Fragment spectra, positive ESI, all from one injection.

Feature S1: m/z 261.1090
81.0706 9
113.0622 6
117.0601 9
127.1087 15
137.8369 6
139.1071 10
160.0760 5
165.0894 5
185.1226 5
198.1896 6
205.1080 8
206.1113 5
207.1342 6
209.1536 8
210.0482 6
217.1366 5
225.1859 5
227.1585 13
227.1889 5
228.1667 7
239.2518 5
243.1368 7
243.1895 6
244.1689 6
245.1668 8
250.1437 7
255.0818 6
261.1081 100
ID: Ion formula probably C13H18NaO4+. This ion alone may not settle the call. Eluted at 348 s.

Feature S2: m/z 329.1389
103.0378 3
105.0320 10
107.0836 3
119.0477 9 C8H7O+
120.0515 2
141.1264 4
149.0592 100 C9H9O2+
163.0748 30 C10H11O2+
164.0758 3
275.1994 4
289.1572 2
293.2114 4
309.2696 2
315.1178 2
ID: Ion C19H21O5+, likely [M+H]+ of C19H20O5; structure open. A better scan would help confirm this. Eluted at 349 s.

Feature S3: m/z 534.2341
93.0676 11
105.0320 18
135.0809 6
149.0589 87 C9H9O2+
150.0617 20
167.1111 6
169.1293 6
183.0920 7
193.0856 34 C11H13O3+
202.1668 7
213.1103 7 C11H17O4+
227.1248 7
235.0981 6
245.1362 7 C12H21O5+
267.1611 11 C18H21NO+•
307.1180 100 C16H19O6+
322.2264 6
351.1413 16 C18H23O7+
352.1429 8
357.1891 6 C18H29O7+
497.3422 11
499.3233 8
500.3290 8
514.3053 7
515.3732 8
531.3021 6
531.3571 7
534.2350 18 C27H36NO10+ (precursor)
ID: Ion C27H36NO10+, likely [M+NH4]+ of C27H32O10; structure open. Likely class: Benzene and substituted derivatives. A better scan would help confirm this. Eluted at 353 s.
Candidates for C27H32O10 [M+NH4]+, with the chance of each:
O=C(CCCC(=O)OCCOCCOC(=O)c1ccccc1)OCCOCCOC(=O)c1ccccc1 (in silico) (0.18)
not listed (0.82)

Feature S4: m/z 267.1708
87.0070 6
98.9831 100 H4O4P+
109.0987 5
119.0871 5
121.0971 5
123.0430 5
123.1179 7
134.0640 6
135.1225 7
136.9995 7
141.1246 7
149.1335 8
153.1251 5
155.0458 37 C4H12O4P+
155.1032 5
161.0916 5
173.0606 6
185.8350 5
187.1488 5
194.2029 5
207.1061 5
211.1076 22 C8H20O4P+ (loss of C4H8)
215.1799 9
223.1982 6
231.2058 5
247.1321 6
248.1989 6
251.1989 23
ID: Tentatively Tributyl phosphate, CCCCOP(=O)(OCCCC)OCCCC or a related isomer (C12H27O4P, [M+H]+). Eluted at 353 s.
Candidates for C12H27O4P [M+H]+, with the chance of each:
Tributyl phosphate, CCCCOP(=O)(OCCCC)OCCCC (0.24)
not listed (0.76)

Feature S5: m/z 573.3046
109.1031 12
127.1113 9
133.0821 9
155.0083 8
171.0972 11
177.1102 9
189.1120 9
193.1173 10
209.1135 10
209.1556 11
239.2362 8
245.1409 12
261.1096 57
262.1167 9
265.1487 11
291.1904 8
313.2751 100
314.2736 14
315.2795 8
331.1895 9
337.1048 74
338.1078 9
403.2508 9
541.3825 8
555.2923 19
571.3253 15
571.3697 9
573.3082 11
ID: The ion is C25H50O12P+. A better scan would help confirm this. Eluted at 355 s.

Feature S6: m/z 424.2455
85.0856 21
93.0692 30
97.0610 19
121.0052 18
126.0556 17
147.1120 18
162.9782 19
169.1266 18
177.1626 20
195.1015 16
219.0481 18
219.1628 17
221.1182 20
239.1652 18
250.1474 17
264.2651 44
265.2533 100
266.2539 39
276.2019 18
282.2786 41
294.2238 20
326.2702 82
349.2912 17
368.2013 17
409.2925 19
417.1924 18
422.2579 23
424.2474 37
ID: Ion formula probably C19H39NO7P+. A better scan would help confirm this. Eluted at 357 s.

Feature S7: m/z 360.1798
105.0325 20 C7H5O+
149.0603 2
163.0753 100 C10H11O2+
164.0784 11
341.2656 2
ID: The ion is C20H26NO5+. A better scan would help confirm this. Eluted at 358 s.

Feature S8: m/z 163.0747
105.0328 65 C7H5O+ (loss of C3H6O)
106.0361 4
163.0751 100 C10H11O2+ (precursor)
ID: The ion is C10H11O2+. A better scan would help confirm this. Eluted at 358 s.
Candidates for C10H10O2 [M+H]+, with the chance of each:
Benzoylacetone, CC(=O)CC(=O)c1ccccc1 (0.26)
Allyl benzoate, C=CCOC(=O)c1ccccc1 (0.19)
not listed (0.55)

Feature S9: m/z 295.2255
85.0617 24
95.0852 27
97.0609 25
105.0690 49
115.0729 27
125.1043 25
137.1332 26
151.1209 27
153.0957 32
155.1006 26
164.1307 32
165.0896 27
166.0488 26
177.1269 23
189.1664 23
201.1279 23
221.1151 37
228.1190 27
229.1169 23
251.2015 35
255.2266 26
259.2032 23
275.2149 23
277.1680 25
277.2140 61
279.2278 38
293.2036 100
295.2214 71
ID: Losses from the precursor: H2O to 277.2140, 2 H2O to 259.2032. Fragments with one fitting formula: 105.0690 C8H9+, 95.0852 C7H11+. No confident formula. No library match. Eluted at 365 s.

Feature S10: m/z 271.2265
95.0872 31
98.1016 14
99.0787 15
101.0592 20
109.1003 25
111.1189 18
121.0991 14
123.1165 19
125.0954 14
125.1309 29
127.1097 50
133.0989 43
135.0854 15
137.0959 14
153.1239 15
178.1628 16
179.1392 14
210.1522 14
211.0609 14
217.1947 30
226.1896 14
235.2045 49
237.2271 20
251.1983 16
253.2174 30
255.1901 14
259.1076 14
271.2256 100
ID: Ion formula probably C16H31O3+. Eluted at 367 s.

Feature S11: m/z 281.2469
83.0828 32
95.0843 47 C7H11+
97.0991 100
105.0676 24
109.1014 42 C8H13+
111.1157 43 C8H15+
121.0998 25 C9H13+
123.1157 27 C9H15+
125.1316 42 C9H17+
133.0988 28
137.0950 42 C9H13O+
137.1287 28
139.1104 22 C9H15O+
147.1141 36
149.1302 28
151.1104 50 C10H15O+
161.1317 31
163.1454 33
165.1240 23
175.1481 30
179.1426 30 C12H19O+
179.1779 25 C13H23+
185.1533 27 C11H21O2+ (loss of C7H12)
225.1833 27 C14H25O2+ (loss of C4H8)
245.2262 69 C18H29+ (loss of 2 H2O)
263.2360 99 C18H31O+ (loss of H2O)
264.2397 35
281.2504 30
ID: Ion C18H33O2+, likely [M+H]+ of C18H32O2; structure open. Likely class: Fatty Acyls. Eluted at 370 s.

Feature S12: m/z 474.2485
86.0948 12
95.0834 5
105.0351 5
121.1023 9
123.1148 6
132.1008 100 C6H14NO2+
133.1031 26
137.1310 5 C10H17+
149.1359 5
163.0742 49 C10H11O2+
164.0778 9
185.0851 5
190.0863 5 C11H12NO2+
191.1896 5
203.1289 8
247.1977 5
257.1979 6
260.1744 5
285.2239 6
295.2202 6
299.2599 5
312.2634 5
313.2325 6
343.1576 6
423.3130 6
428.2679 5
441.3134 5
472.3340 10
ID: Ion formula probably C26H36NO7+. Eluted at 373 s.

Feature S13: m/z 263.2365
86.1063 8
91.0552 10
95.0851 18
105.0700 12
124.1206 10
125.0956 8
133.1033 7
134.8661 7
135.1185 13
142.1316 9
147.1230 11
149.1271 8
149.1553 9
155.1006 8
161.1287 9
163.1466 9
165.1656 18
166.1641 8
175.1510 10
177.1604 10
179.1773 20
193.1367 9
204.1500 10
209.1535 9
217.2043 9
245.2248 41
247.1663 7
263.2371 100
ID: The ion is C18H31O+. Eluted at 374 s.

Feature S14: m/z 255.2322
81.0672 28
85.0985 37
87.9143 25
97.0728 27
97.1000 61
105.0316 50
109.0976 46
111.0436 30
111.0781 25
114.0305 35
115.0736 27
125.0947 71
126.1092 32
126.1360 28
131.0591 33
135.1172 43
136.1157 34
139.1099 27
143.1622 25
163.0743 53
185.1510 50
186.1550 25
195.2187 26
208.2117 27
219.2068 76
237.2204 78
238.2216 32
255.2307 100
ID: The ion is C16H31O2+. Some main peaks are unassigned, so the spectrum may be mixed. Eluted at 375 s.

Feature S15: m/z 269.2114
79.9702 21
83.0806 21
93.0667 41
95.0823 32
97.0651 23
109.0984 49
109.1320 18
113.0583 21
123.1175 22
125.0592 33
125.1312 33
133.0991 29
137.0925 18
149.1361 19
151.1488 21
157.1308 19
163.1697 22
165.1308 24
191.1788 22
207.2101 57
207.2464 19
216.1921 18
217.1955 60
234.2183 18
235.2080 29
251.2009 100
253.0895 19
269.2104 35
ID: The ion is C16H29O3+. Eluted at 376 s.

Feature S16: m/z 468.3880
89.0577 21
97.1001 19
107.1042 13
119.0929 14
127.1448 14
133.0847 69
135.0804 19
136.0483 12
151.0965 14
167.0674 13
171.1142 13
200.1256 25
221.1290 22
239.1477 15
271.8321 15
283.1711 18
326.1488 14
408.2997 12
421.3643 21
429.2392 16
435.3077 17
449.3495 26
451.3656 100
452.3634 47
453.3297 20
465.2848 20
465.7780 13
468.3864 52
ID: Ion formula probably C24H54NO7+. A better scan would help confirm this. Some main peaks are unassigned, so the spectrum may be mixed. Eluted at 380 s.

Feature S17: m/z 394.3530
85.0994 8
89.0581 7
99.1139 4
102.0673 2
107.0684 4
111.1152 4
113.0984 2
123.1186 2
124.1192 2
127.1460 4
133.0854 13
151.0949 4
177.1125 9
178.1155 2
195.1225 24 C8H19O5+
196.1261 6
221.1374 4
271.2643 2
309.2039 2
321.1249 2
333.2936 2
339.6587 2
375.3066 4
377.3268 100 C21H45O5+ (loss of NH3)
378.3292 39
379.3318 3
394.3560 6
ID: Ion C21H48NO5+, likely [M+NH4]+ of C21H44O5; structure open. A better scan would help confirm this. Eluted at 400 s.
Candidates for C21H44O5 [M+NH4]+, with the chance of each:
2-[2-[2-(2-tridecoxyethoxy)ethoxy]ethoxy]ethanol, CCCCCCCCCCCCCOCCOCCOCCOCCO (0.21)
2-[2-[2-[2-(11-methyldodecoxy)ethoxy]ethoxy]ethoxy]ethanol, CC(C)CCCCCCCCCCOCCOCCOCCOCCO (0.09)
CCCCCCCCCC(C)CCOCCOCCOCCOCCO (in silico) (0.03)
not listed (0.67)

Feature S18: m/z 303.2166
89.0218 48
90.0259 3
97.1026 2
117.0172 4 C4H5O4+
135.0299 4
145.0860 100 C7H13O3+
146.0889 9
147.0939 2
173.0806 3
201.1488 32 C11H21O3+
202.1528 2
219.1559 4
229.1426 3
247.1513 3
259.1748 2
274.2790 2
303.2131 3 C16H31O5+ (precursor)
ID: Ion formula probably C16H31O5+. A better scan would help confirm this. Eluted at 409 s.

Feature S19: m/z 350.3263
89.0553 12
105.0771 6
119.0733 6
127.1478 16 C9H19+
132.1260 6
133.0835 20
141.1648 12
142.1647 6
151.0958 100 C6H15O4+
152.1002 11
162.9768 6
169.8122 7
180.9894 6
184.2124 6
192.9498 6
194.7821 6
237.2148 6
251.1731 6
257.2550 6
261.2269 6
290.2782 7
291.2544 5
301.2687 6
328.1585 7
333.2990 96 C19H41O4+ (loss of NH3)
334.3014 40
337.1532 7
348.2885 6
ID: Ion formula probably C19H44NO4+. This ion alone may not settle the call. Eluted at 409 s.

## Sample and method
Organism: Homo sapiens
Acquired on: maXis
Preparation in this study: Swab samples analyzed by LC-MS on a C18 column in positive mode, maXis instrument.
Material: skin swab, nose
Method: C18 column, positive mode, maXis
Project: Surferbiome London
